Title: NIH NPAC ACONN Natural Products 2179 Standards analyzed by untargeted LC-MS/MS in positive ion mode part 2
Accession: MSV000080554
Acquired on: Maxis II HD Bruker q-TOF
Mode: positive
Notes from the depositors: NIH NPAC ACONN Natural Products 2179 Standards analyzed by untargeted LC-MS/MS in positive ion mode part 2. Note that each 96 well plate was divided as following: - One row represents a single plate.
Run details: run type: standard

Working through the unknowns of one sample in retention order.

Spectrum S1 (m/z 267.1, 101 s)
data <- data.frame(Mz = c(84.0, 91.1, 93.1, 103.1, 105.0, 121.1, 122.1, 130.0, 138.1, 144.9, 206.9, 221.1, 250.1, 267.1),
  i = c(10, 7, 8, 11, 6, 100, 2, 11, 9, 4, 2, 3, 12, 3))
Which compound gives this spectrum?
Tentatively gamma-glutamyltyramine, NC(CCC(=O)NCCc1ccc(O)cc1)C(=O)O (C13H18N2O4, [M+H]+). Estimated probability 0.70.
Candidates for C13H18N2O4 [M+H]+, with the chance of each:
gamma-glutamyltyramine, NC(CCC(=O)NCCc1ccc(O)cc1)C(=O)O 0.70
NC(=O)CCC(NCCc1ccc(O)cc1)C(=O)O 0.03
none of these 0.27

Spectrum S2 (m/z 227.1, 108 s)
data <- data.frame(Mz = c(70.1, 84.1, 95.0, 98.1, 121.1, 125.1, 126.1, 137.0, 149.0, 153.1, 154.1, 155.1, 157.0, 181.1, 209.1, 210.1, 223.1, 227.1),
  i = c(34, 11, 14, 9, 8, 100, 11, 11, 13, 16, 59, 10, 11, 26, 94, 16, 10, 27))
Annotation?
Likely formula C11H18N2O3 ([M+H]+, ion C11H19N2O3+). Estimated probability 0.74.
Candidates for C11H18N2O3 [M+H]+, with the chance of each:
Cyclo-(L-Pro-4-OH-Leu), CC(C)(O)CC1NC(=O)C2CCCN2C1=O 0.39
none of these 0.61

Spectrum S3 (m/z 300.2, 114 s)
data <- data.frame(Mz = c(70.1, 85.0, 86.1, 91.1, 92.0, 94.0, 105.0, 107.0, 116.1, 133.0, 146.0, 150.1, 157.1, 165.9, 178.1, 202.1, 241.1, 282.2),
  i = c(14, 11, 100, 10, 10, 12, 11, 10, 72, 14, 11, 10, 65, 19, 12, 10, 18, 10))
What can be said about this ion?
Best ion formula, uncertain: C14H26N3O4+. Estimated probability 0.56.
Candidates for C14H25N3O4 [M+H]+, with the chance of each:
Leu-Ala-Pro, CC(C)CC(N)C(=O)NC(C)C(=O)N1CCCC1C(=O)O 0.19
Ala-Ile-Pro, CCC(C)C(NC(=O)C(C)N)C(=O)N1CCCC1C(=O)O 0.13
Ile-Ala-Pro, CCC(C)C(N)C(=O)NC(C)C(=O)N1CCCC1C(=O)O 0.09
Ala-Leu-Pro, CC(C)CC(NC(=O)C(C)N)C(=O)N1CCCC1C(=O)O 0.06
none of these 0.53

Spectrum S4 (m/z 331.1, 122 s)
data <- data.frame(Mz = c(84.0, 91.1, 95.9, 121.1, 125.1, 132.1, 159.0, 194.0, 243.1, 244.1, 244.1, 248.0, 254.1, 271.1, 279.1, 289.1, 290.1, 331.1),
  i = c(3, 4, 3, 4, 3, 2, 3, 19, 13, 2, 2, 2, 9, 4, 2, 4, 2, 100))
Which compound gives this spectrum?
[M+Na]+ of C15H20N2O5; a weak lead is CC(=O)NC(CCC(=O)O)C(=O)NCCc1ccc(O)cc1 or something close to it. Estimated probability 0.56.
Candidates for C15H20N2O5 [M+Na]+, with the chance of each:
CC(=O)NC(CCC(=O)O)C(=O)NCCc1ccc(O)cc1 0.44
none of these 0.56

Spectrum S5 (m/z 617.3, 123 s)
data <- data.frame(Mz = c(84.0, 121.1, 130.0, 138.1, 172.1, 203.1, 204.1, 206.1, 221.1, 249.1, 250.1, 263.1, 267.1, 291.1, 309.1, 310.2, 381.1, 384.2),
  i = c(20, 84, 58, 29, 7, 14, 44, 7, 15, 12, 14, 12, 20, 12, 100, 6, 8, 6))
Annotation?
Likely formula C15H20N2O5 ([2M+H]+, ion C30H41N4O10+). Another ion of the same compound would help confirm this. Estimated probability 0.83.

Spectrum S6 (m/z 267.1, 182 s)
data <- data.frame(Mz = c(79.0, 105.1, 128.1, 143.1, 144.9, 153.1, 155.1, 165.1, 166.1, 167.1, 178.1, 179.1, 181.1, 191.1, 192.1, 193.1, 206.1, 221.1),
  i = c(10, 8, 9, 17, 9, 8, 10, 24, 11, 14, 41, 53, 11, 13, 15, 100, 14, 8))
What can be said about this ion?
Best ion formula, uncertain: C18H19O2+. Estimated probability 0.89.
Candidates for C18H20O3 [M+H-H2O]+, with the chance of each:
Allogibberic acid, C=C1CC23CC1(O)CCC2c1cccc(C)c1C3C(=O)O 0.36
Cc1ccc2c3c1CC1C4OC(=O)C(CC2)(C(C)C4O)C31 0.09
Cc1ccc2c3c1CC1C4CC(C)C(CC2)(C(=O)O4)C31O (in silico) 0.06
none of these 0.49

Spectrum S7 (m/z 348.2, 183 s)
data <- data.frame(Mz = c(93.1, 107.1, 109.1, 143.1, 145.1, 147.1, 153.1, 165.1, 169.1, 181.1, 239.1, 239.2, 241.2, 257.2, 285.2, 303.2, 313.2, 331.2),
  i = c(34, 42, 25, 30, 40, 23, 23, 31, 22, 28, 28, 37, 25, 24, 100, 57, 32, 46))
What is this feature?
Likely formula C19H22O5 ([M+NH4]+, ion C19H26NO5+). Likely class: Prenol lipids. A better scan would help confirm this. Estimated probability 0.88.
Candidates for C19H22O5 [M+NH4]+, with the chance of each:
Gibberellin A4&A7, C=C1CC23CC1CCC2C12C=CC(O)C(C)(C(=O)O1)C2C3C(=O)O 0.37
13-Deoxy-Isogibberellic acid, C=C1CC23CC1CCC2C1=CC2OC(=O)C(C)(C2O)C1C3C(=O)O 0.04
none of these 0.59

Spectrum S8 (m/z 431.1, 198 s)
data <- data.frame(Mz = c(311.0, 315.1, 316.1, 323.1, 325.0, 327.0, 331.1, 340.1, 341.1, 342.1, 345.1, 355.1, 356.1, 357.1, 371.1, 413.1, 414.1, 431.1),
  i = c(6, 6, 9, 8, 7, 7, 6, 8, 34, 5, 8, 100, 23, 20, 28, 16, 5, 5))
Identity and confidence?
Best ion formula, uncertain: C22H23O9+. Estimated probability 0.53.

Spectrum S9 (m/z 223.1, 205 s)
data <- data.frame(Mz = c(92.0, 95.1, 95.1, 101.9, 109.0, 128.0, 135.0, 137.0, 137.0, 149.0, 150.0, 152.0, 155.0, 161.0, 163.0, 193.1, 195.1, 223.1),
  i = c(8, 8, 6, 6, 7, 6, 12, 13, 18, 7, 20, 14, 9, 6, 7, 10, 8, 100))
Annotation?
Best ion formula, uncertain: C11H11O5+.

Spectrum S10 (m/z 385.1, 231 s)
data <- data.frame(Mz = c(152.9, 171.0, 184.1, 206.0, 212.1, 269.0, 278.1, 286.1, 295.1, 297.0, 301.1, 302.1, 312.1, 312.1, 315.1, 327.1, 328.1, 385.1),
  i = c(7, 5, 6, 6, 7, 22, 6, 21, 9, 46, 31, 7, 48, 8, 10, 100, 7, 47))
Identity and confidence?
[M+H]+ of C21H20O7; a weak lead is COc1c2c(c(O)c3c(=O)c4c(OC)cccc4oc13)C1CCCC(C)(O2)O1 or something close to it. Estimated probability 0.64.
Candidates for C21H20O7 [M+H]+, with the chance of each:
COc1c2c(c(O)c3c(=O)c4c(OC)cccc4oc13)C1CCCC(C)(O2)O1 0.36
none of these 0.64

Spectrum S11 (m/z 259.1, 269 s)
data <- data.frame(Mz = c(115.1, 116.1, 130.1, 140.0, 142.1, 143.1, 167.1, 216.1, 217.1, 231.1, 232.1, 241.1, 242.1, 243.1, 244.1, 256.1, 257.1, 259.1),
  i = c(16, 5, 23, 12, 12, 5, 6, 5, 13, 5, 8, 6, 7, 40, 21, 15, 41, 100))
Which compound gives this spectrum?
The ion is C18H15N2+. Estimated probability 1.00.

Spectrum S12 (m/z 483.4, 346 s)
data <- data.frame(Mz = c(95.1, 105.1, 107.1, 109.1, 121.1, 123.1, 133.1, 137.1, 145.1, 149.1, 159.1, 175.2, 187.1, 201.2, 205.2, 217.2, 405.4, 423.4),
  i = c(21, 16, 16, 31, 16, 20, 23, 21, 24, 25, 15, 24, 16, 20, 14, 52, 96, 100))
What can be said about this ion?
Likely formula C32H50O3 ([M+H]+, ion C32H51O3+). Estimated probability 0.72.
